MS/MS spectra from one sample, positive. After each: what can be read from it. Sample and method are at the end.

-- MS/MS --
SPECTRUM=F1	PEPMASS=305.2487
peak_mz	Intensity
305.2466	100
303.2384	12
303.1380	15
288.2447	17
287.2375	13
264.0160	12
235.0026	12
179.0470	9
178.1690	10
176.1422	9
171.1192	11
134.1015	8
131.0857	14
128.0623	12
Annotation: Composition C20H33O2+; not identified further. Observed at 608 s.

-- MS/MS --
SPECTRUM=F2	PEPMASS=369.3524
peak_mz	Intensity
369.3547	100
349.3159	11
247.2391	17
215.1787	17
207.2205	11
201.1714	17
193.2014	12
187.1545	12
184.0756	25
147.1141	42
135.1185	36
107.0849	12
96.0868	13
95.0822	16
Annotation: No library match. No formula scored well. Observed at 641 s.

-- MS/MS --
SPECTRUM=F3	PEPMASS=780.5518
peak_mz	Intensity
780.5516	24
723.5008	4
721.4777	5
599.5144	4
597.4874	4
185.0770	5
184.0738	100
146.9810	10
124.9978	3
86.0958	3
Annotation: Tentative composition C42H80NNaO8P+. Class: Glycerophospholipids. Observed at 602 s.
Annotated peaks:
780.5516 = C42H80NNaO8P+ precursor
721.4777 = C39H71NaO8P+ (C3H9N lost)

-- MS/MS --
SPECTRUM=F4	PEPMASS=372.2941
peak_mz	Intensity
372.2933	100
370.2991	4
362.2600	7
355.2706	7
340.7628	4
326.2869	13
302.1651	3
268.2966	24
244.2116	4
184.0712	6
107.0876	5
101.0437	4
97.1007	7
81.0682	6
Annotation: Tentative composition C21H42NO2S+. This scan alone may not settle the call. Observed at 620 s.

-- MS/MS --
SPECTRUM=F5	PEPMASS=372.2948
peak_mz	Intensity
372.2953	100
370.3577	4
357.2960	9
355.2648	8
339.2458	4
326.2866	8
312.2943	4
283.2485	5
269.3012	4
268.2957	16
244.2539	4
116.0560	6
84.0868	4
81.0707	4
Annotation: Tentative composition C21H42NO2S+. This scan alone may not settle the call. Observed at 616 s.

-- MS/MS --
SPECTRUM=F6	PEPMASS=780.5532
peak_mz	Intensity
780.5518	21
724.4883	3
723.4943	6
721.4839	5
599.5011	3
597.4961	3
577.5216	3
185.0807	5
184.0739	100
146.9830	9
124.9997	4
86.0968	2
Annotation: Tentative composition C42H80NNaO8P+. Class: Glycerophospholipids. Observed at 585 s.
Annotated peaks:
780.5518 = C42H80NNaO8P+ precursor
723.4943 = C39H73NaO8P+ (C3H7N lost)
721.4839 = C39H71NaO8P+ (C3H9N lost)
185.0807 = C9H13O4+
146.9830 = C2H5NaO4P+

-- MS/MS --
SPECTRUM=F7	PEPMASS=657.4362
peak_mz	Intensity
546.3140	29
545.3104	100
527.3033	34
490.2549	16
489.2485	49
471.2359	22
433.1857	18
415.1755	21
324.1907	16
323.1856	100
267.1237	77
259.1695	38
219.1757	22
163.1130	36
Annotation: [M+H]+ of C39H60O8; a weak lead is CC(C)(C)c1cc(CCC(=O)OCC(CO)(CO)COC(=O)CCc2cc(C(C)(C)C)c(O)c(C(C)(C)C)c2)cc(C(C)(C)C)c1O or something close to it. Class: Benzene and substituted derivatives. Observed at 621 s.
Annotated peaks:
545.3104 = C31H45O8+
527.3033 = C31H43O7+
490.2549 = C27H38O8+•
489.2485 = C27H37O8+
433.1857 = C23H29O8+
415.1755 = C23H27O7+
323.1856 = C18H27O5+
267.1237 = C14H19O5+
259.1695 = C17H23O2+
219.1757 = C15H23O+
163.1130 = C11H15O+
Chance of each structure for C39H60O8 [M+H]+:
0.36 CC(C)(C)c1cc(CCC(=O)OCC(CO)(CO)COC(=O)CCc2cc(C(C)(C)C)c(O)c(C(C)(C)C)c2)cc(C(C)(C)C)c1O
0.04 CC(C)(C)c1cc(CCC(=O)OCC(C)(COC(=O)CCc2cc(C(C)(C)C)c(O)c(C(C)(C)C)c2)C(O)O)cc(C(C)(C)C)c1O
0.60 none of these

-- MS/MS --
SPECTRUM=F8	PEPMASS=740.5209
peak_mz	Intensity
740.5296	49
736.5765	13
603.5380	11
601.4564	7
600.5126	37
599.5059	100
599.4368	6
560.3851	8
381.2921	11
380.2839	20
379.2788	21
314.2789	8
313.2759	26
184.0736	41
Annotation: Tentative composition C41H75NO8P+. Class: Glycerophospholipids. Observed at 619 s.
Annotated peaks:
740.5296 = C41H75NO8P+ precursor
603.5380 = C39H71O4+
600.5126 = C35H71NO4P+
599.5059 = C39H67O4+
313.2759 = C19H37O3+
184.0736 = C5H15NO4P+

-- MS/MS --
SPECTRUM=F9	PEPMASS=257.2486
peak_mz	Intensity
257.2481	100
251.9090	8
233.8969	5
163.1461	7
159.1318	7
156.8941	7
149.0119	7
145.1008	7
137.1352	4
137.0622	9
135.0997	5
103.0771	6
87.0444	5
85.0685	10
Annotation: Composition C16H33O2+; not identified further. This scan alone may not settle the call. Observed at 638 s.

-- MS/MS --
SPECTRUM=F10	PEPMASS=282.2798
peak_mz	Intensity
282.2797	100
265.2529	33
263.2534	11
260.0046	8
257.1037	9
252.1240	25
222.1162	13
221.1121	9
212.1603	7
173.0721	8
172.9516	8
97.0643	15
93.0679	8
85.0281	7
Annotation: Composition C18H36NO+; not identified further. Observed at 605 s.

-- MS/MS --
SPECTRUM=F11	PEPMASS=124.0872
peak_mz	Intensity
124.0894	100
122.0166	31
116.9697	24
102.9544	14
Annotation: Tentative composition C6H10N3+. Observed at 631 s.

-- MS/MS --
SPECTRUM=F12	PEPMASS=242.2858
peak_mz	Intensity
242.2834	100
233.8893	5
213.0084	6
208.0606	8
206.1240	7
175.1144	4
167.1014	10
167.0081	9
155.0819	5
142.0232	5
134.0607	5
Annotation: Tentative composition C16H36N+. This scan alone may not settle the call. Observed at 584 s.

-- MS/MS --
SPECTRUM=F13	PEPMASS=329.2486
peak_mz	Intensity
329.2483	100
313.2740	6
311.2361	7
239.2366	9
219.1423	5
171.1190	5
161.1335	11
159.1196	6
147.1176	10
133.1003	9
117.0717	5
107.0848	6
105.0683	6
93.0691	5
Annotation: Composition C22H33O2+; not identified further. Observed at 603 s.

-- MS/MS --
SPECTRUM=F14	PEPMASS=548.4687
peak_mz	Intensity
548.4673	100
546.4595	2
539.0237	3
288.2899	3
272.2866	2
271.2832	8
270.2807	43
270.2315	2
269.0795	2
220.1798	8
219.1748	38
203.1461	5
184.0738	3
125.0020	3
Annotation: Tentative composition C34H62NO4+. Observed at 598 s.
Annotated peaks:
548.4673 = C34H62NO4+ precursor
288.2899 = C17H38NO2+
270.2807 = C17H36NO+
219.1748 = C15H23O+

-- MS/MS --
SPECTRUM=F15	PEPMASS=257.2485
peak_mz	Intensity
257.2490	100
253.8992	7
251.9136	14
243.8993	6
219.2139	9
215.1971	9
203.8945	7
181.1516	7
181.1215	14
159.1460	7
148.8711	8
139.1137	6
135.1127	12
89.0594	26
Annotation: Likely formula C16H32O2 ([M+H]+, ion C16H33O2+). Observed at 640 s.

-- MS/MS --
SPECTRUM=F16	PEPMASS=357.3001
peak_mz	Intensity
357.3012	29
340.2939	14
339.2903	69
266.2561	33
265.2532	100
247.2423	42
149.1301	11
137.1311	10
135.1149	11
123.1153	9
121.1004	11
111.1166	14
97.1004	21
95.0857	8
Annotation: Composition C21H41O4+; not identified further. This scan alone may not settle the call. Observed at 615 s.
Annotated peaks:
357.3012 = C21H41O4+ precursor
339.2903 = C21H39O3+ (H2O lost)
265.2532 = C18H33O+ (C3H8O3 lost)
247.2423 = C18H31+
111.1166 = C8H15+
95.0857 = C7H11+

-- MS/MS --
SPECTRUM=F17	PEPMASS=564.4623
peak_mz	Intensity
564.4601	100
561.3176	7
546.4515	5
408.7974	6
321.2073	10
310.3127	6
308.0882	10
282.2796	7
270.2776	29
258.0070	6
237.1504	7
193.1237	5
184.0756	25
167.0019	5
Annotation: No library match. No formula scored well. Losses from the precursor: H2O to 546.4515. Observed at 586 s.

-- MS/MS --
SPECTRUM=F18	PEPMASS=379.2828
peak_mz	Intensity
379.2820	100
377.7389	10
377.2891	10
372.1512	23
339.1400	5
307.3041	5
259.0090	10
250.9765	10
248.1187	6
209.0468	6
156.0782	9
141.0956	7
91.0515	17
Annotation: Composition C21H40NaO4+; not identified further. Another ion of the same compound would help confirm this. Observed at 609 s.

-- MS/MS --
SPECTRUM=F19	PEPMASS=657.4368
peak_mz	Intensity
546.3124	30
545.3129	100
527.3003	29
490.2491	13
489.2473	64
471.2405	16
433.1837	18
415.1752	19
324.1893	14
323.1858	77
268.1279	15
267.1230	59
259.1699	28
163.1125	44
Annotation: [M+H]+ of C39H60O8; a weak lead is CC(C)(C)c1cc(CCC(=O)OCC(CO)(CO)COC(=O)CCc2cc(C(C)(C)C)c(O)c(C(C)(C)C)c2)cc(C(C)(C)C)c1O or something close to it. Class: Benzene and substituted derivatives. Observed at 625 s.
Annotated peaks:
545.3129 = C31H45O8+
527.3003 = C31H43O7+
489.2473 = C27H37O8+
471.2405 = C27H35O7+
415.1752 = C23H27O7+
323.1858 = C18H27O5+
267.1230 = C14H19O5+
259.1699 = C17H23O2+
163.1125 = C11H15O+
Chance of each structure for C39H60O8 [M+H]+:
0.35 CC(C)(C)c1cc(CCC(=O)OCC(CO)(CO)COC(=O)CCc2cc(C(C)(C)C)c(O)c(C(C)(C)C)c2)cc(C(C)(C)C)c1O
0.04 CC(C)(C)c1cc(CCC(=O)OCC(C)(COC(=O)CCc2cc(C(C)(C)C)c(O)c(C(C)(C)C)c2)C(O)O)cc(C(C)(C)C)c1O
0.61 none of these

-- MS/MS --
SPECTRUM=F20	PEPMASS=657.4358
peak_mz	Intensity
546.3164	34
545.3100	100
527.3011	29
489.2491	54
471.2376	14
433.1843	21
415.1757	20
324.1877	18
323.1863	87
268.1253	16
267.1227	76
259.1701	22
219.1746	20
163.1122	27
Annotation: [M+H]+ of C39H60O8; a weak lead is CC(C)(C)c1cc(CCC(=O)OCC(CO)(CO)COC(=O)CCc2cc(C(C)(C)C)c(O)c(C(C)(C)C)c2)cc(C(C)(C)C)c1O or something close to it. Class: Benzene and substituted derivatives. Observed at 624 s.
Annotated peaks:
545.3100 = C31H45O8+
527.3011 = C31H43O7+
489.2491 = C27H37O8+
471.2376 = C27H35O7+
415.1757 = C23H27O7+
323.1863 = C18H27O5+
267.1227 = C14H19O5+
259.1701 = C17H23O2+
219.1746 = C15H23O+
163.1122 = C11H15O+
Chance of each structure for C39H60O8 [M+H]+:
0.36 CC(C)(C)c1cc(CCC(=O)OCC(CO)(CO)COC(=O)CCc2cc(C(C)(C)C)c(O)c(C(C)(C)C)c2)cc(C(C)(C)C)c1O
0.04 CC(C)(C)c1cc(CCC(=O)OCC(C)(COC(=O)CCc2cc(C(C)(C)C)c(O)c(C(C)(C)C)c2)C(O)O)cc(C(C)(C)C)c1O
0.60 none of these

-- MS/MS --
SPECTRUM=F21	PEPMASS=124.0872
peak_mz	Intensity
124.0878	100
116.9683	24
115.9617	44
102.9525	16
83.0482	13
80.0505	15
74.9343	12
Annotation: Composition C6H10N3+; not identified further. This scan alone may not settle the call. Observed at 644 s.

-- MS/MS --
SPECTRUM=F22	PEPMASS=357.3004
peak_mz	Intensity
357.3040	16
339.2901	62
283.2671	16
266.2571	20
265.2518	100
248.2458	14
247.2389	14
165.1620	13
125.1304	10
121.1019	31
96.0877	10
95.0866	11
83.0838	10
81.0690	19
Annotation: Composition C21H41O4+; not identified further. This scan alone may not settle the call. Observed at 617 s.

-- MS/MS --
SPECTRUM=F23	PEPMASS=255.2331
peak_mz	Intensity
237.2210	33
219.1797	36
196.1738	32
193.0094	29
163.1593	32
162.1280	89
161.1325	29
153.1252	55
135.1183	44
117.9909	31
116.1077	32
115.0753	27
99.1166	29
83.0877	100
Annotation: Tentative composition C16H31O2+. Observed at 598 s.

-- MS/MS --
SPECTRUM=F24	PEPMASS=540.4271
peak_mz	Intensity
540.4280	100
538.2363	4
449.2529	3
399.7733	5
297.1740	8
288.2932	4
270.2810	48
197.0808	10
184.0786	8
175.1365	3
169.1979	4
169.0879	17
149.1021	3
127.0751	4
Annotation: Tentative composition C31H58NO6+. Observed at 588 s.
Annotated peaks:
540.4280 = C31H58NO6+ precursor
270.2810 = C17H36NO+
197.0808 = C10H13O4+
127.0751 = C7H11O2+

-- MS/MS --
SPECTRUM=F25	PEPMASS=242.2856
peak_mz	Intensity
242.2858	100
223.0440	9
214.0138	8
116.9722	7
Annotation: Tentative composition C16H36N+. This scan alone may not settle the call. Observed at 617 s.

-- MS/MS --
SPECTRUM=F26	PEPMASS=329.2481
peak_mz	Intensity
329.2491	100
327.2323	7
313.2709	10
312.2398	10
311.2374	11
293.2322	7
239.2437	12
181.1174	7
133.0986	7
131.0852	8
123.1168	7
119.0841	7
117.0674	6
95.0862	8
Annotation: Composition C22H33O2+; not identified further. Observed at 602 s.

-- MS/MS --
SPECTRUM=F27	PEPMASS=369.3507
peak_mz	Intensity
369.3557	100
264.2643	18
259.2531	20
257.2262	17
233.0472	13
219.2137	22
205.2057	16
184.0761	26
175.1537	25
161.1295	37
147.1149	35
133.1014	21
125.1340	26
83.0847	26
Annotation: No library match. No formula scored well. By mass alone: 133.1014 C10H13+. Observed at 642 s.

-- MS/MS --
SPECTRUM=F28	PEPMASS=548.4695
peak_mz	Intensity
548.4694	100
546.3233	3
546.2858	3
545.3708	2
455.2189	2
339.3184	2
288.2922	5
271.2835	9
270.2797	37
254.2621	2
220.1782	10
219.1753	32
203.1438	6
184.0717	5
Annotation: Tentative composition C34H62NO4+. Observed at 597 s.
Annotated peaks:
548.4694 = C34H62NO4+ precursor
288.2922 = C17H38NO2+
270.2797 = C17H36NO+
219.1753 = C15H23O+
203.1438 = C14H19O+

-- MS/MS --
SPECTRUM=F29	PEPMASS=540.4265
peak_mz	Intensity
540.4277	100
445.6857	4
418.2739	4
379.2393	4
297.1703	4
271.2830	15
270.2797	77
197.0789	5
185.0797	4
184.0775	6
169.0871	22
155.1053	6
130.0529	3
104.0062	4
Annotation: Tentative composition C31H58NO6+. Observed at 590 s.
Annotated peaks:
540.4277 = C31H58NO6+ precursor
297.1703 = C16H25O5+
270.2797 = C17H36NO+
169.0871 = C9H13O3+

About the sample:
Sample origin: Mus musculus
Instrument: Bruker impact HD (Q-TOF)
Study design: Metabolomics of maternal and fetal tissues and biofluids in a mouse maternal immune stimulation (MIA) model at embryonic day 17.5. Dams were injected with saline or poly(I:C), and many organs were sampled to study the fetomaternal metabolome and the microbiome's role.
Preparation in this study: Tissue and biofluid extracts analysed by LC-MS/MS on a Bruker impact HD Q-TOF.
Treatment: poly(I:C) (maternal immune stimulation)
Time: embryonic day 17.5
Material: fetal liver
Title: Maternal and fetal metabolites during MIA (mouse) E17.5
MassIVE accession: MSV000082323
